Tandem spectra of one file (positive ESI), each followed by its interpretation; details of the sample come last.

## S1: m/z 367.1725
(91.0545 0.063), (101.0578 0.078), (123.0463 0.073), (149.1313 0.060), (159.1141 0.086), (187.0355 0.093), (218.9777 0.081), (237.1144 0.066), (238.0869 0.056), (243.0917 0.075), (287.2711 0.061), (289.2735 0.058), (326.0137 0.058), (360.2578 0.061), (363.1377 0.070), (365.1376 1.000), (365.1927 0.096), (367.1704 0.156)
Ion formula probably C17H28NaO7+. This spectrum alone may not be enough to confirm it. Much of the strong signal is not assigned to this ion. Retention 520 s.

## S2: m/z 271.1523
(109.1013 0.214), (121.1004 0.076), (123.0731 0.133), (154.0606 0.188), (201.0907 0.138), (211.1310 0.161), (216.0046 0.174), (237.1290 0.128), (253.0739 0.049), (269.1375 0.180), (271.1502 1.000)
Losses from the precursor: C2H4O2 to 211.1310, C6H10O5 to 109.1013. Low-mass fragments fit 109.1013 C8H13+. No confident formula. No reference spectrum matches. Retention 549 s.

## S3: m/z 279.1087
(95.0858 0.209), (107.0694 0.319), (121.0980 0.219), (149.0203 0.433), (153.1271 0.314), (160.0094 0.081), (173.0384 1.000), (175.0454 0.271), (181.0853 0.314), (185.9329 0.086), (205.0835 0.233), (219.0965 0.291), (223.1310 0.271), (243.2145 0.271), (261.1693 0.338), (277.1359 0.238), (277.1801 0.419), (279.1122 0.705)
Low-mass fragments fit 107.0694 C4H11O3+, 95.0858 C7H11+. No confident formula. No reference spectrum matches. Retention 569 s.

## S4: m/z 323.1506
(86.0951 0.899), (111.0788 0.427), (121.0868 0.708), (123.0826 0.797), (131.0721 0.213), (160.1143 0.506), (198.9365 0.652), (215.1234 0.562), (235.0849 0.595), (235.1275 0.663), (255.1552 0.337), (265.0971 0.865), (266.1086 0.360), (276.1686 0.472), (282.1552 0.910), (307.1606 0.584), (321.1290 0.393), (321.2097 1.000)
Low-mass fragments fit 86.0951 C5H12N+. No confident formula. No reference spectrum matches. Retention 590 s.

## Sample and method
Acquired on: maXis
Run details: run type: blank
Study: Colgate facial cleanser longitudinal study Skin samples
